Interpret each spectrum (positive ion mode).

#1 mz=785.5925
309.2562: 47% <C23H33+>, 310.2596: 18%, 337.2510: 19% <C24H33O+>, 338.2545: 7%, 339.2652: 5% <C24H35O+>, 355.2616: 76% <C24H35O2+>, 356.2649: 32%, 357.2762: 28% <C24H37O2+>,
358.2806: 7%, 373.2721: 100% <C24H37O3+>, 374.2753: 46%, 375.2797: 8%, 391.2823: 46% <C24H39O4+>, 392.2860: 20%, 393.2892: 4%
Call: Ion formula probably C48H81O8+. This scan alone may not settle the call. (p = 0.88). RT = 5.6 min.
Chance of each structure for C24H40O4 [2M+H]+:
- Deoxycholic acid, CC(CCC(=O)O)C1CCC2C3CCC4CC(O)CCC4(C)C3CC(O)C12C (0.30)
- ChenoDeoxyCholic acid, CC(CCC(=O)O)C1CCC2C3C(O)CC4CC(O)CCC4(C)C3CCC12C (0.11)
- Hyodeoxycholic acid, CC(CCC(=O)O)C1CCC2C3CC(O)C4CC(O)CCC4(C)C3CCC12C (0.04)
- CC(CCC(=O)O)C1CCC2C3CCC4CC(O)CCC4(C)C3C(O)CC12C (0.03)
- 1beta,3alpha-Dihydroxy-5beta-cholan-24-oic Acid, CC(CCC(=O)O)C1CCC2C3CCC4CC(O)CC(O)C4(C)C3CCC12C (0.03)
- not listed (0.49)

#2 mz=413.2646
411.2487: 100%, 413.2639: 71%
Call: The ion is C24H38NaO4+. This scan alone may not settle the call. RT = 5.6 min

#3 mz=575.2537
250.1013: 26% <C17H13FN+>, 251.1038: 5%, 276.1171: 7% <C19H15FN+>, 292.1482: 26% <C20H19FN+>, 293.1519: 7%, 294.1634: 4% <C20H21FN+>, 362.1539: 7%, 380.1644: 15%,
422.2105: 15%, 423.2139: 5%, 440.2214: 100%, 441.2249: 32%, 442.2274: 5%, 466.2009: 26%, 467.2032: 8%
Call: [M+H]+ of C33H35FN2O6; best candidate, uncertain: ortho-Hydroxyatorvastatin, CC(C)c1c(C(=O)Nc2ccccc2O)c(-c2ccccc2)c(-c2ccc(F)cc2)n1CCC(O)CC(O)CC(=O)O. (p = 0.57). RT = 5.6 min.
Chance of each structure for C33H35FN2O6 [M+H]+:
- ortho-Hydroxyatorvastatin, CC(C)c1c(C(=O)Nc2ccccc2O)c(-c2ccccc2)c(-c2ccc(F)cc2)n1CCC(O)CC(O)CC(=O)O (0.57)
- para-Hydroxyatorvastatin, CC(C)c1c(C(=O)Nc2ccc(O)cc2)c(-c2ccccc2)c(-c2ccc(F)cc2)n1CCC(O)CC(O)CC(=O)O (0.33)
- CC(C)c1c(C(=O)Nc2cccc(O)c2)c(-c2ccccc2)c(-c2ccc(F)cc2)n1CCC(O)CC(O)CC(=O)O (0.06)
- not listed (0.04)

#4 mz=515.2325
238.1011: 11% <C16H13FN+>, 320.1429: 19% <C21H19FNO+>, 338.1534: 62% <C21H21FNO2+>, 339.1566: 13%, 346.1223: 5% <C22H17FNO2+>, 380.2006: 100% <C24H27FNO2+>, 381.2038: 32%, 406.1793: 30%,
407.1814: 9%, 427.2146: 5%, 445.2248: 5%, 515.2329: 5% <C31H32FN2O4+ (precursor)>
Call: C31H32FN2O4+; most likely C31H31FN2O4 as [M+H]+. No structure assigned. (p = 0.85). RT = 5.6 min.
Chance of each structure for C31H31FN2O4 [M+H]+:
- CC(C)c1c(C(=O)Nc2ccc(O)cc2)c(-c2ccccc2)c(-c2ccc(F)cc2)n1CCCCC(=O)O (in silico) (0.16)
- not listed (0.84)

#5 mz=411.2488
119.0842: 1% <C9H11+>, 147.1163: 1% <C11H15+>, 161.1310: 1% <C12H17+>, 325.2501: 1% <C23H33O+ (CH3NaO3 lost)>, 409.2074: 1%, 411.2486: 100% <C24H36NaO4+ (precursor)>
Call: Ion formula probably C24H36NaO4+. This scan alone may not settle the call. (p = 0.88). RT = 5.7 min

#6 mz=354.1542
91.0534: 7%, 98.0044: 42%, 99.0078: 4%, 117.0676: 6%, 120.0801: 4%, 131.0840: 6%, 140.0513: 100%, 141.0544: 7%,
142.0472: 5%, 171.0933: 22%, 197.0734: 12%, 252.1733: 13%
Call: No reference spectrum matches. Formula: undetermined. Fragments with one fitting formula: 131.0840 C10H11+, 91.0534 C7H7+. RT = 5.7 min

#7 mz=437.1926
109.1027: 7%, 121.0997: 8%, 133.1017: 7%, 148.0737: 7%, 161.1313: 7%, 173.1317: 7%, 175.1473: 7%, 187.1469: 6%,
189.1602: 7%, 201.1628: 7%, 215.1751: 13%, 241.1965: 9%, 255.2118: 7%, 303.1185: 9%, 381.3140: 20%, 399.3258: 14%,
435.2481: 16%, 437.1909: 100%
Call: Ion formula probably C24H30NaO6+. This scan alone may not settle the call. RT = 5.7 min

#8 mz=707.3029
140.0513: 35% <C7H10NS+>, 171.0933: 100% <C8H15N2S+>, 172.0957: 12%, 173.0900: 6% <C7H13N2O3+>, 197.0724: 28% <C9H13N2OS+>, 270.1250: 18%, 298.1200: 20%, 476.1979: 5%,
493.2258: 6%
Call: [M+H]+ of C36H46N6O5S2; a weak lead is COCC(NC(=O)N(C)Cc1csc(C(C)C)n1)C(=O)NC(CCC(Cc1ccccc1)NC(=O)OCc1cncs1)Cc1ccccc1 or something close to it. (p = 0.52). RT = 5.7 min.
Chance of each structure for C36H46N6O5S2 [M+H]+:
- CC(C)c1nc(CN(C)C(=O)NC(CCO)C(=O)NC(CCC(Cc2ccccc2)NC(=O)OCc2cncs2)Cc2ccccc2)cs1 (0.30)
- COCC(NC(=O)N(C)Cc1csc(C(C)C)n1)C(=O)NC(CCC(Cc1ccccc1)NC(=O)OCc1cncs1)Cc1ccccc1 (0.08)
- CC(C)c1nc(CN(C)C(=O)NC(C(=O)NC(CCC(Cc2ccccc2)NC(=O)OCc2cncs2)Cc2ccccc2)C(C)O)cs1 (0.04)
- not listed (0.58)

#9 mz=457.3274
98.0046: 3%, 105.0689: 3% <C8H9+>, 109.0990: 2%, 133.0956: 3%, 137.0963: 3%, 149.0952: 5% <C10H13O+>, 165.0894: 22% <C10H13O2+>, 166.0929: 3%,
173.1282: 3%, 189.1216: 2% <C11H18NaO+>, 201.1261: 2% <C14H17O+>, 205.1267: 3%, 206.1203: 3%, 413.2726: 3%, 455.3125: 12%, 457.3268: 100% <C27H46NaO4+ (precursor)>
Call: Ion formula probably C27H46NaO4+. This scan alone may not settle the call. (p = 0.65). RT = 5.7 min

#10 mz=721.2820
98.0045: 5% <C4H4NS+ (*Cc1cncs1)>, 140.0511: 47% <C7H10NS+ (*Cc1csc(C(C)C)n1)>, 171.0934: 100% <C8H15N2S+ (*N(C)Cc1csc(C(C)C)n1)>, 172.0959: 11%, 173.0896: 5% <C7H13N2O3+>, 197.0726: 26% <C9H13N2OS+ (*C(=O)N(C)Cc1csc(C(C)C)n1)>, 240.1148: 11%, 284.1039: 8%,
312.0991: 23%, 349.1710: 6%, 410.1879: 16%, 411.1902: 4%, 490.1765: 5%, 507.2061: 8%
Call: Likely CC(C)c1nc(CN(C)C(=O)NC(CC(=O)O)C(=O)NC(CCC(Cc2ccccc2)NC(=O)OCc2cncs2)Cc2ccccc2)cs1 (C36H44N6O6S2, [M+H]+). (p = 0.77). RT = 5.8 min.
Chance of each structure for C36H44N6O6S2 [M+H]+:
- CC(C)c1nc(CN(C)C(=O)NC(CC(=O)O)C(=O)NC(CCC(Cc2ccccc2)NC(=O)OCc2cncs2)Cc2ccccc2)cs1 (0.77)
- not listed (0.23)

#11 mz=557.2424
250.1012: 20% <C17H13FN+>, 276.1171: 7% <C19H15FN+>, 292.1479: 22% <C20H19FN+>, 293.1507: 5%, 362.1534: 6% <C23H21FNO2+>, 380.1638: 13% <C23H23FNO3+>, 422.2100: 14%, 440.2211: 100%,
441.2249: 23%, 466.2005: 13%
Call: C33H34FN2O5+; most likely C33H33FN2O5 as [M+H]+. No structure assigned. (p = 0.81). RT = 5.8 min

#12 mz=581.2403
250.1016: 2%, 406.1830: 1%, 437.1357: 2% <C28H21O5+>, 440.2244: 4%, 441.2241: 2%, 444.1992: 1%, 455.1425: 2%, 470.1662: 1%,
473.1535: 3%, 488.1815: 11%, 489.1875: 4%, 511.1743: 1%, 519.2402: 7% <C32H33FN2NaO2+ (CH2O3 lost)>, 520.2443: 2%, 521.2181: 1%, 563.2313: 1%,
579.2014: 1%, 581.2407: 100% <C33H35FN2NaO5+ (precursor)>
Call: C33H35FN2NaO5+; most likely C33H35FN2O5 as [M+Na]+. No structure assigned. (p = 0.89). RT = 5.8 min

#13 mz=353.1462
98.0048: 46% <C4H4NS+>, 117.0675: 8% <C9H9+>, 131.0840: 11% <C10H11+>, 140.0511: 100% <C7H10NS+>, 141.0529: 8%, 142.0480: 6%, 146.0912: 5%, 158.0951: 5% <C11H12N+>,
171.0934: 14% <C8H15N2S+>, 172.0990: 4%, 224.1283: 7%, 250.1582: 6% <C15H24NS+>, 316.1714: 5%, 332.1415: 5%
Call: Ion formula probably C16H25N4OS2+. (p = 0.62). RT = 5.8 min

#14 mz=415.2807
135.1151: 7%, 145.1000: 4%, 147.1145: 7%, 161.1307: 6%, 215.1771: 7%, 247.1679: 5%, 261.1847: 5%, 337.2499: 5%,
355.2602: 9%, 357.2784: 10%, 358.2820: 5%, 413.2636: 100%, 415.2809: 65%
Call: The ion is C24H40NaO4+. RT = 5.9 min

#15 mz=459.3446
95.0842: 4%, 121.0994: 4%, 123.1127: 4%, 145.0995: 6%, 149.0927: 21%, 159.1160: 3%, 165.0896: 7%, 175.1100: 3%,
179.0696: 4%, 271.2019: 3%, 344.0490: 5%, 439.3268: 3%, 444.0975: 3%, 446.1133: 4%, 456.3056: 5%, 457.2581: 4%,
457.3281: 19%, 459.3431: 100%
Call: Ion formula probably C29H47O4+. This scan alone may not settle the call. RT = 6.0 min

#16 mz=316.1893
86.0942: 9%, 112.0730: 7%, 135.0423: 100% <C8H7O2+>, 136.0461: 5%, 159.0796: 6% <C11H11O+>, 187.0754: 7%, 194.1530: 5% <C12H20NO+>, 213.0903: 10% <C14H13O2+>,
316.1896: 11% <C19H26NO3+ (precursor)>
Call: The ion is C19H26NO3+. This scan alone may not settle the call. (p = 0.98). RT = 6.1 min

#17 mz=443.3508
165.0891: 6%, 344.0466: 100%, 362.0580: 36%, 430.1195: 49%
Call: Ion formula probably C29H47O3+. Some main peaks are unassigned, so the spectrum may be mixed. RT = 6.2 min

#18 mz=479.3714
123.1172: 5%, 149.0946: 46% <C10H13O+>, 149.1300: 4% <C11H17+>, 150.0967: 4%, 161.0937: 5% <C11H13O+>, 165.0890: 100% <C10H13O2+>, 166.0909: 15%, 189.1257: 6% <C13H17O+>,
203.1068: 5%, 205.1195: 13% <C13H17O2+>, 443.3489: 4% <C29H47O3+ (2 H2O lost)>, 477.3163: 7%
Call: [M+H]+ of C29H50O5; a weak lead is Cc1c(C)c2c(c(C)c1O)CCC(C)(CCCC(C)CCCC(C)(O)CCC(O)C(C)(C)O)O2 or something close to it. (p = 0.52). RT = 6.2 min.
Chance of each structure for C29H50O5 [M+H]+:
- Cc1c(C)c2c(c(C)c1O)CCC(C)(CCCC(C)CCCC(C)(O)CCC(O)C(C)(C)O)O2 (0.26)
- Cc1c(C)c2c(c(C)c1O)CCC(C)(CCCC(CO)CCCC(CO)CCCC(C)CO)O2 (0.09)
- CCC(O)C(O)CCC(C)(O)CCCC(C)CCCC1(C)CCc2c(C)c(O)c(C)c(C)c2O1 (0.07)
- not listed (0.58)

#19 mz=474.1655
141.0078: 6% <C7H6ClO+>, 149.0939: 14% <C10H13O+>, 165.0891: 46% <C10H13O2+>, 169.0399: 56% <C9H10ClO+>, 171.0381: 14%, 214.0473: 16% <C12H8NO3+>, 342.0493: 6% <C18H13ClNO4+>, 370.0825: 91% <C20H17ClNO4+>,
371.0909: 13%, 372.0786: 24%, 388.0928: 53% <C20H19ClNO5+ (C5H10O lost)>, 389.0976: 19%, 390.0915: 8%, 456.1554: 100% <C25H27ClNO5+ (H2O lost)>, 457.1587: 47%, 458.1517: 32%,
472.1074: 11%, 474.1667: 53% <C25H29ClNO6+ (precursor)>
Call: Ion formula probably C25H29ClNO6+. (p = 0.90). RT = 6.3 min

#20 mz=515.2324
238.1010: 16% <C16H13FN+>, 249.1061: 8% <C18H14F+>, 251.1209: 13% <C18H16F+>, 277.0999: 16%, 294.1271: 8%, 306.1285: 12%, 320.1435: 23% <C21H19FNO+>, 338.1530: 62%,
339.1578: 14%, 362.1158: 15% <C22H17FNO3+>, 376.1700: 12% <C24H23FNO2+>, 379.1183: 9%, 380.2001: 100%, 381.2028: 25%, 394.1785: 34%, 395.1810: 8%,
406.1793: 57%, 407.1834: 14%
Call: Ion formula probably C31H32FN2O4+. (p = 0.59). RT = 6.3 min

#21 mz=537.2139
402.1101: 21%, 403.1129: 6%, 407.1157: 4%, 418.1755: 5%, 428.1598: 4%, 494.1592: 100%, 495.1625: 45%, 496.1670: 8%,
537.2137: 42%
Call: C31H31FN2NaO4+; most likely C31H31FN2O4 as [M+Na]+. No structure assigned. This ion alone may not settle the call. (p = 0.75). RT = 6.3 min

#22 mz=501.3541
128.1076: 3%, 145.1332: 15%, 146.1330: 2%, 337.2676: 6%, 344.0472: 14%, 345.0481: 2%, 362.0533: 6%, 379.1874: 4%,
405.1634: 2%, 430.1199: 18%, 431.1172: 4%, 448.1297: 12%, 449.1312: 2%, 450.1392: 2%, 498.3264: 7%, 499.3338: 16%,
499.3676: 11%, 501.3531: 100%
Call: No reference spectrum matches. Formula: undetermined. Fragments with one fitting formula: 145.1332 C7H17N2O+. RT = 6.4 min

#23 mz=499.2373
238.1010: 13% <C16H13FN+>, 306.1275: 7% <C20H17FNO+>, 320.1433: 21% <C21H19FNO+>, 321.1467: 5%, 338.1535: 64% <C21H21FNO2+>, 339.1565: 15%, 346.1222: 6% <C22H17FNO2+>, 380.2002: 100% <C24H27FNO2+>,
381.2036: 29%, 406.1798: 47%, 407.1831: 14%, 499.2368: 5% <C31H32FN2O3+ (precursor)>
Call: Likely CC(C)c1c(C(=O)Nc2ccccc2)c(-c2ccccc2)c(-c2ccc(F)cc2)n1CCCCC(=O)O (C31H31FN2O3, [M+H]+). (p = 0.74). RT = 6.5 min.
Chance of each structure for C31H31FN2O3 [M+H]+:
- CC(C)c1c(C(=O)Nc2ccccc2)c(-c2ccccc2)c(-c2ccc(F)cc2)n1CCCCC(=O)O (0.74)
- not listed (0.26)

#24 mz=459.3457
149.0946: 100% <C10H13O+>, 150.0977: 12%, 165.0896: 11% <C10H13O2+>
Call: Ion formula probably C29H47O4+. This ion alone may not settle the call. (p = 0.85). RT = 6.7 min

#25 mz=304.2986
80.0483: 23% <C5H6N+>, 304.2985: 100% <C21H38N+ (precursor)>
Call: [M]+ of C21H38N: Cetylpyridinium, CCCCCCCCCCCCCCCC[n+]1ccccc1, or an isomer much like it. (p = 0.91). RT = 6.9 min.
Chance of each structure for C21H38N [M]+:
- Cetylpyridinium, CCCCCCCCCCCCCCCC[n+]1ccccc1 (0.91)
- not listed (0.09)

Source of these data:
Organism or sample type: Homo sapiens
Acquired on: maXis
Preparation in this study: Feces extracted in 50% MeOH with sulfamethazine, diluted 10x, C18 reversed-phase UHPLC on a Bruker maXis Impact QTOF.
Extract: 50% methanol
Treatment: no buffer
Clinical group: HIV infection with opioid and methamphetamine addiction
Material: feces
Method: C18 RP-UHPLC, Bruker maXis Impact
Project: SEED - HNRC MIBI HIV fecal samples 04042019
